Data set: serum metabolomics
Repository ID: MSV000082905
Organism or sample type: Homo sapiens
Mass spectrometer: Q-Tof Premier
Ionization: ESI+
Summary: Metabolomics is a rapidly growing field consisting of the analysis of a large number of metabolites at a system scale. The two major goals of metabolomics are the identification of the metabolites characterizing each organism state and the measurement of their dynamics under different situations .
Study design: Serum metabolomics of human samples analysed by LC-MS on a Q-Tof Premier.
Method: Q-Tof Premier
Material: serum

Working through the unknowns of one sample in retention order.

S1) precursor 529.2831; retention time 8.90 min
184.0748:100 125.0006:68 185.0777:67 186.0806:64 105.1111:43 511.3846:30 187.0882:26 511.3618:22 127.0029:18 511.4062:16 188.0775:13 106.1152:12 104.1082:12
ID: Fragments with one fitting formula: 127.0029 C5H3O4+, 104.1082 C5H14NO+.

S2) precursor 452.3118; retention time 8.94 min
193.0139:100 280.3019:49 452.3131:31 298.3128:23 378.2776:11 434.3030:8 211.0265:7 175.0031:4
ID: Ion formula probably C22H47NO6P+. This scan alone may not settle the call.

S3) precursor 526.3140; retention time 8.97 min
341.3073:100[C21H41O3+] 184.0746:52[C5H15NO4P+] 508.3696:31 185.0779:23 421.2744:20[C21H42O6P+] 186.0796:17 104.1083:16[C5H14NO+] 354.3032:11[C21H40NO3+] 508.3070:9[C24H47NO8P+ (loss of H2O)] 155.0114:9[C3H8O5P+] 105.1111:6 125.0019:5 88.0406:5[C3H6NO2+] 526.3189:4[precursor] 86.0982:4[C5H12N+] 465.2351:4 310.3129:3
ID: Tentatively the lipid LPS 18:0 (C24H48NO9P, [M+H]+).

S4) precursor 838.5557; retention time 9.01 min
802.5381:100[C46H77NO8P+ (loss of 2 H2O)] 820.5500:82[C46H79NO9P+ (loss of H2O)] 184.0748:72[C5H15NO4P+] 838.5611:31[precursor]
ID: Tentatively the lipid PC 38:6;O2 (C46H80NO10P, [M+H]+).

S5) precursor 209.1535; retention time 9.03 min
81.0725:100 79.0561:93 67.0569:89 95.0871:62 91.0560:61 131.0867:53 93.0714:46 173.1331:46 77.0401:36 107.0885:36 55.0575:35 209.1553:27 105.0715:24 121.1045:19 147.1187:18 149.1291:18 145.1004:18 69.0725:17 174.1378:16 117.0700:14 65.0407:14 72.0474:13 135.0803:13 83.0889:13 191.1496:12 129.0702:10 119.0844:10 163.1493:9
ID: Ion formula C13H21O2+; adduct and structure open. Another ion of the same compound would help confirm this. Some main peaks are unassigned, so the spectrum may be mixed.

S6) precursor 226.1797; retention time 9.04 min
81.0722:100 95.0869:86[C7H11+] 79.0566:82 131.0858:81[C10H11+ (loss of C3H13NO2)] 67.0570:72 173.1345:65[C13H17+ (loss of 2 H2O + NH3)] 55.0572:58 91.0564:56 107.0869:50[C8H11+] 93.0717:47[C7H9+] 77.0408:27 69.0731:26 121.1021:26[C9H13+] 105.0721:26 83.0876:23 163.1488:22[C12H19+ (loss of CH5NO2)] 180.1746:21[C12H22N+ (loss of CH2O2)] 149.1330:19[C11H17+ (loss of C2H7NO2)] 147.1167:18[C11H15+ (loss of C2H9NO2)] 97.0656:17[C6H9O+] 226.1808:17[precursor] 208.1712:16[C13H22NO+ (loss of H2O)] 145.1017:16[C11H13+ (loss of C2H11NO2)] 117.0713:16[C9H9+] 119.0877:12 209.1554:11[C13H21O2+ (loss of NH3)] 109.1014:10[C8H13+] 191.1448:10[C13H19O+ (loss of H2O + NH3)]
ID: Ion formula C13H24NO2+; adduct and structure open.

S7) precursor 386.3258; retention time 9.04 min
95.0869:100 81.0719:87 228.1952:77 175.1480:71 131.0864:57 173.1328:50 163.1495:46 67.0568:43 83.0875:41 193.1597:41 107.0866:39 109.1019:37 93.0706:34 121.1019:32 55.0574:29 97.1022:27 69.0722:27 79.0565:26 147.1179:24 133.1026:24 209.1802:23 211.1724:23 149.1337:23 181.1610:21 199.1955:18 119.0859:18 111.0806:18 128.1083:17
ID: Fragments with one fitting formula: 163.1495 C12H19+, 149.1337 C11H17+, 147.1179 C11H15+, 133.1026 C10H13+, 131.0864 C10H11+, 121.1019 C9H13+, 119.0859 C9H11+, 109.1019 C8H13+, 107.0866 C8H11+, 97.1022 C7H13+, 95.0869 C7H11+, 93.0706 C7H9+.

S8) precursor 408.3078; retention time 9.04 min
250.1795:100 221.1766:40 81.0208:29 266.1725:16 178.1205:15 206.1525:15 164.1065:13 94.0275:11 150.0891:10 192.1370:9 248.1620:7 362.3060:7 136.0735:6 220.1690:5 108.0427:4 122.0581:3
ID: Ranked ion formulas (unconfirmed): C24H42NO4+ (86% of fragment height).
